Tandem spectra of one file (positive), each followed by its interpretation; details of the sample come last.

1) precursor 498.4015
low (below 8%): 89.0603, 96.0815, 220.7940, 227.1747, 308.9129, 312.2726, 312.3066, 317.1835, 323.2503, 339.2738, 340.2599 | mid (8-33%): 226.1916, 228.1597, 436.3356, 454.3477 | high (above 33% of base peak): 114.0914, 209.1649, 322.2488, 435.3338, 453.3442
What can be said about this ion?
Fragments with one fitting formula: 114.0914 C6H12NO+. tR 1.9 min.

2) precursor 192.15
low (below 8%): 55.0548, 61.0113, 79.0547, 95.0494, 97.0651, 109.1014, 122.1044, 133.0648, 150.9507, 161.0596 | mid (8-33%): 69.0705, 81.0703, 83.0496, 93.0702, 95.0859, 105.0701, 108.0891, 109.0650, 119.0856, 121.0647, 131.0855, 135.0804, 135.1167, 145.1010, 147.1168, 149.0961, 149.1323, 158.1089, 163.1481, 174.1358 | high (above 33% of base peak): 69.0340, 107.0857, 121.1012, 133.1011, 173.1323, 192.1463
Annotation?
Fragments with one fitting formula: 163.1481 C12H19+, 149.0961 C10H13O+, 135.0804 C9H11O+, 131.0855 C10H11+, 121.0647 C8H9O+, 119.0856 C9H11+, 109.1014 C8H13+, 107.0857 C8H11+, 105.0701 C8H9+, 95.0859 C7H11+, 93.0702 C7H9+, 81.0703 C6H9+, 79.0547 C6H7+, 69.0705 C5H9+, 55.0548 C4H7+. tR 1.9 min.

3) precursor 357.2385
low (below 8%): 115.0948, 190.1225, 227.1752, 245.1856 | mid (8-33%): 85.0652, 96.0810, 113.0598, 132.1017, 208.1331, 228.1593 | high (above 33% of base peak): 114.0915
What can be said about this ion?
Fragments with one fitting formula: 132.1017 C6H14NO2+, 114.0915 C6H12NO+, 113.0598 C6H9O2+, 96.0810 C6H10N+, 85.0652 C5H9O+. tR 2.0 min.

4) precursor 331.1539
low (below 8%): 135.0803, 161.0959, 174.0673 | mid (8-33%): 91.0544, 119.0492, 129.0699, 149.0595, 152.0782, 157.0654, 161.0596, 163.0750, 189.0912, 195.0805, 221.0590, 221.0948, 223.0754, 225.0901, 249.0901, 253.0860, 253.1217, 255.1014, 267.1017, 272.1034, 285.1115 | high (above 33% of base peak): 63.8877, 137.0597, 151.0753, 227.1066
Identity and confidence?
Fragments with one fitting formula: 129.0699 C10H9+, 91.0544 C7H7+. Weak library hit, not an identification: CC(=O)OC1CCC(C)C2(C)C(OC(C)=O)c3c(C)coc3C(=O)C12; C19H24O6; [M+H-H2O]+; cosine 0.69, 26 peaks. tR 2.0 min.

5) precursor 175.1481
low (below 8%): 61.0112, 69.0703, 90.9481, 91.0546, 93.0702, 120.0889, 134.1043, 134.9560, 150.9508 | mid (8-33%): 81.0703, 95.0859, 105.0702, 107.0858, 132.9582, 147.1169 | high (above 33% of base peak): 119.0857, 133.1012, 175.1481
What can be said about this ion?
Fragments with one fitting formula: 119.0857 C9H11+, 107.0858 C8H11+, 105.0702 C8H9+, 95.0859 C7H11+, 93.0702 C7H9+, 91.0546 C7H7+, 81.0703 C6H9+, 69.0703 C5H9+. tR 1.9 min.

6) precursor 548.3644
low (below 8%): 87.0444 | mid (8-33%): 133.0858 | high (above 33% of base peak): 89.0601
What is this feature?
Fragments with one fitting formula: 89.0601 C4H9O2+. Often a marker: 89.0601 (polyethylene glycol unit); isomers are possible. tR 1.9 min.

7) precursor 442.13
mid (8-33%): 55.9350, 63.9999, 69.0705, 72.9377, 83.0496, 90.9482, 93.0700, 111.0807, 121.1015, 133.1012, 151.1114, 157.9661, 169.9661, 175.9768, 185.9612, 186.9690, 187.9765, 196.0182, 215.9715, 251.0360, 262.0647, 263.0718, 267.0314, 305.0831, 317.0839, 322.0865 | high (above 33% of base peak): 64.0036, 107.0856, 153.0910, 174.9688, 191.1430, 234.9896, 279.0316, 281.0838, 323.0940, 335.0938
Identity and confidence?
Likely iron adduct ion: FeC16H33NO7Cl+. tR 1.9 min.

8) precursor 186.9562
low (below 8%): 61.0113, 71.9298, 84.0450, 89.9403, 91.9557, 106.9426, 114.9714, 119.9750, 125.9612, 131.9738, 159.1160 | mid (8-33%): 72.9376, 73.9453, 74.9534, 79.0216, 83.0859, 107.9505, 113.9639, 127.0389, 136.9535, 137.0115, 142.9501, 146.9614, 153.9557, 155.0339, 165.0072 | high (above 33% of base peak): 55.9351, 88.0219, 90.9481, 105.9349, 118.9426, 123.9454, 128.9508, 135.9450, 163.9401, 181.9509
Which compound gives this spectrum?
Reads as inorganic or metal-containing ion. tR 2.0 min.

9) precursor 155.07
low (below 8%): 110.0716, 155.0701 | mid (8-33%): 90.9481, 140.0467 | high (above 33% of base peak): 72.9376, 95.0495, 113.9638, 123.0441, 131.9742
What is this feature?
Fragments with one fitting formula: 123.0441 C7H7O2+, 95.0495 C6H7O+. tR 2.0 min.

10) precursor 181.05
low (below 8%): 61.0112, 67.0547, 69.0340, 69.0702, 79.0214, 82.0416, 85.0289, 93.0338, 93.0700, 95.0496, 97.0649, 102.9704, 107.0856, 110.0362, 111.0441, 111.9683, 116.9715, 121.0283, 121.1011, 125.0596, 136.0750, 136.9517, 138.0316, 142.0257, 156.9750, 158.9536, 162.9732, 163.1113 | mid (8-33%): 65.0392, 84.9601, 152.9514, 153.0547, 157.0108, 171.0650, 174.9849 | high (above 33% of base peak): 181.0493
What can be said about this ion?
Fragments with one fitting formula: 153.0547 C8H9O3+, 125.0596 C7H9O2+, 111.0441 C6H7O2+, 95.0496 C6H7O+, 93.0700 C7H9+, 93.0338 C6H5O+, 85.0289 C4H5O2+, 69.0340 C4H5O+, 67.0547 C5H7+, 65.0392 C5H5+. tR 2.0 min.

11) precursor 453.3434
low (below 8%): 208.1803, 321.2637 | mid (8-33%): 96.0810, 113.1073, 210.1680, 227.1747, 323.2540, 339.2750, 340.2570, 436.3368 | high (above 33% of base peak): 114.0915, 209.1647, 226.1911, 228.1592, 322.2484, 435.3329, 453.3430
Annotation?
Fragments with one fitting formula: 114.0915 C6H12NO+, 113.1073 C6H13N2+, 96.0810 C6H10N+. tR 1.9 min.

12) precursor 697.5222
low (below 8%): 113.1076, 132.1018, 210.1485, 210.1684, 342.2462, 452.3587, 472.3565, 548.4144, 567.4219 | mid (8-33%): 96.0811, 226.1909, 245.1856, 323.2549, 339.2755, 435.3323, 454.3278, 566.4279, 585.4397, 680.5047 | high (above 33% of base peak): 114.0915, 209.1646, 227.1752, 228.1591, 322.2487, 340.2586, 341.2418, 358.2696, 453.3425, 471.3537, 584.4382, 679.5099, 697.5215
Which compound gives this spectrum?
Fragments with one fitting formula: 132.1018 C6H14NO2+, 114.0915 C6H12NO+, 113.1076 C6H13N2+, 96.0811 C6H10N+. tR 2.0 min.

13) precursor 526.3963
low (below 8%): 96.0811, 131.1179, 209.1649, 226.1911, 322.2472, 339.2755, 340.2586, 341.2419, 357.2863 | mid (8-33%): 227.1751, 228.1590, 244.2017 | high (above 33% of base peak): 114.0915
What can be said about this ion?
Fragments with one fitting formula: 114.0915 C6H12NO+, 96.0811 C6H10N+. tR 2.0 min.

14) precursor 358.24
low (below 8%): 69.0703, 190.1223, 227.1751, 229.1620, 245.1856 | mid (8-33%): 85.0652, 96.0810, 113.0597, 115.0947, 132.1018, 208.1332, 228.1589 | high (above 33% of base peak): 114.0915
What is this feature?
Fragments with one fitting formula: 132.1018 C6H14NO2+, 114.0915 C6H12NO+, 113.0597 C6H9O2+, 96.0810 C6H10N+, 85.0652 C5H9O+. tR 2.0 min.

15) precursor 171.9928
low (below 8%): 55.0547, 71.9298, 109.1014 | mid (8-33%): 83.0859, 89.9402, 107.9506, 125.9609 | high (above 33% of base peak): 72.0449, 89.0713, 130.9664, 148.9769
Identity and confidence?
Reads as inorganic or metal-containing ion. tR 2.0 min.

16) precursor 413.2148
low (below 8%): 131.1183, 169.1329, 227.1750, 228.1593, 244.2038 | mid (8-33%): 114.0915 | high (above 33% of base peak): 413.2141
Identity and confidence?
Fragments with one fitting formula: 131.1183 C6H15N2O+, 114.0915 C6H12NO+. tR 1.9 min.

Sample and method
Source: Euphorbiaceae
MS platform: Q-Exactive Plus
Preparation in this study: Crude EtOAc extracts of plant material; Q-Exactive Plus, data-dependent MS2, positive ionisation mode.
Sample metadata: method: Q-Exactive Plus, ddMS2, positive mode; setting: New Caledonia; material: plant crude extract; extract: ethyl acetate
Title: New Caledonian Euphorbiaceae part1
